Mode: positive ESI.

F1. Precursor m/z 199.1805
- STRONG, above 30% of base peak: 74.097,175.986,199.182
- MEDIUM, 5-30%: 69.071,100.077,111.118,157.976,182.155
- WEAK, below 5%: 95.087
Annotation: Fragments with one fitting formula: 111.118 C8H15+, 100.077 C5H10NO+. No confident formula. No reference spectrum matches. Eluted at 2432 s.

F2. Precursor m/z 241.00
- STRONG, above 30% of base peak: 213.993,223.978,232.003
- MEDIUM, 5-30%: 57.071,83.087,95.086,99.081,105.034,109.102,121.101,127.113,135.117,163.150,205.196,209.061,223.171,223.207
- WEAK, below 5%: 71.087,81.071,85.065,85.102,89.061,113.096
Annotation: No confident formula. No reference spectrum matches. Eluted at 2440 s.

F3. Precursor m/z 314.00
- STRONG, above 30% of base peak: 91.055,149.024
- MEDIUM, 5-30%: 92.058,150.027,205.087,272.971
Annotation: Fragments with one fitting formula: 91.055 C7H7+. No confident formula. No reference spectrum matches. Eluted at 2444 s.

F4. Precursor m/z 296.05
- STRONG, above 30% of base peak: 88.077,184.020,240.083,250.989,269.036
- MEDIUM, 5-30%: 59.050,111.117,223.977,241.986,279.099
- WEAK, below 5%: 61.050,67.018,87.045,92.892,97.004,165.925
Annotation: Fragments with one fitting formula: 88.077 C4H10NO+. No confident formula. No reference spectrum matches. Eluted at 2446 s.

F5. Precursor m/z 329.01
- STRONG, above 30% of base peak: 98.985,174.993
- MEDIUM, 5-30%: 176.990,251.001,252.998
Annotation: No confident formula. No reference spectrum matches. Eluted at 2452 s.

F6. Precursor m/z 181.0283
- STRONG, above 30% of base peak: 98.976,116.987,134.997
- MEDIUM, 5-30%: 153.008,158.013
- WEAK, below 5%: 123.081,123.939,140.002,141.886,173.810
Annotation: Probably not a sample metabolite as such: calcium adduct ion, CaC6H9N2O2+. Confidence 0.89. Eluted at 2455 s.

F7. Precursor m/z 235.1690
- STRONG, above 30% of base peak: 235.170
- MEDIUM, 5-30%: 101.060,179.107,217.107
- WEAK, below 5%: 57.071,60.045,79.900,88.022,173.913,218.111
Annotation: Fragments with one fitting formula: 101.060 C5H9O2+. No confident formula. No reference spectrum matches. Eluted at 2471 s.

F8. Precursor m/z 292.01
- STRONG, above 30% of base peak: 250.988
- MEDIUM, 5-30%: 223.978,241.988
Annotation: Likely inorganic or metal-containing ion. Confidence 0.80. Eluted at 2474 s.

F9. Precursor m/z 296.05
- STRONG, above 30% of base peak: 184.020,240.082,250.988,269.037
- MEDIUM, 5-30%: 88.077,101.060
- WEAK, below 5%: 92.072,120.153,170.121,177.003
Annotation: Fragments with one fitting formula: 88.077 C4H10NO+. No confident formula. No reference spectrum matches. Eluted at 2498 s.

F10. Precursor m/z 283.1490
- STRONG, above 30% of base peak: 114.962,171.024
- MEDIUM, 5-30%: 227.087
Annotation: No confident formula. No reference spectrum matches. Eluted at 2522 s.

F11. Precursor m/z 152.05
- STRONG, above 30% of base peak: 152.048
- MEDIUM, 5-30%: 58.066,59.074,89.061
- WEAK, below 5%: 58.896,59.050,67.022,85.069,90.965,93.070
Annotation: Fragments with one fitting formula: 89.061 C4H9O2+. No confident formula. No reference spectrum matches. Eluted at 2538 s.

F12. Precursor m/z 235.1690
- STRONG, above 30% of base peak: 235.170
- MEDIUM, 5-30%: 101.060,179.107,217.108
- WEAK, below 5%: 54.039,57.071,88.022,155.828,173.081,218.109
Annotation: Fragments with one fitting formula: 101.060 C5H9O2+. No confident formula. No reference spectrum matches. Eluted at 2539 s.

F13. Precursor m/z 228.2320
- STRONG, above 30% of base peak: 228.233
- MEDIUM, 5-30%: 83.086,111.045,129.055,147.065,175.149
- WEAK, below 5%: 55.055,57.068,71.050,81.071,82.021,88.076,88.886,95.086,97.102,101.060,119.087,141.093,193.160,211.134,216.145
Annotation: Fragments with one fitting formula: 97.102 C7H13+, 88.076 C4H10NO+, 83.086 C6H11+. No confident formula. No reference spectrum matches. Eluted at 2549 s.

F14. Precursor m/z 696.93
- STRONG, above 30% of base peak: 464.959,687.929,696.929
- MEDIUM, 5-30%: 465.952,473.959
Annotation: Likely inorganic or metal-containing ion. Confidence 0.80. Eluted at 2566 s.

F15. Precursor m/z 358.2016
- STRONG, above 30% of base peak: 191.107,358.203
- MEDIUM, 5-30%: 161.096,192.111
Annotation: No confident formula. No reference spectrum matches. Eluted at 2569 s.

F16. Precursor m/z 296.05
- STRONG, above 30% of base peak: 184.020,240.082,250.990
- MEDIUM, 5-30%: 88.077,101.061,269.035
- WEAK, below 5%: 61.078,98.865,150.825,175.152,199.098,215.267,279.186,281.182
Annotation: Fragments with one fitting formula: 88.077 C4H10NO+. No confident formula. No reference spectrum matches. Eluted at 2573 s.

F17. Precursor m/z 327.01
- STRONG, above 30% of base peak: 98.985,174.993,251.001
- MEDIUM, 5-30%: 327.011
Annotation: No confident formula. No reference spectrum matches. Eluted at 2580 s.

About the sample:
MS platform: Q Exactive
Preparation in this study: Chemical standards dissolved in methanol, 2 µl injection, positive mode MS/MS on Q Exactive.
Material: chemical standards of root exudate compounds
Run type: standard
Extract: methanol
Method: positive mode MS/MS, Q Exactive, 2 µl injection
Dataset: Library of exudate compounds
Keywords: Exudates, compounds, LCMS
MassIVE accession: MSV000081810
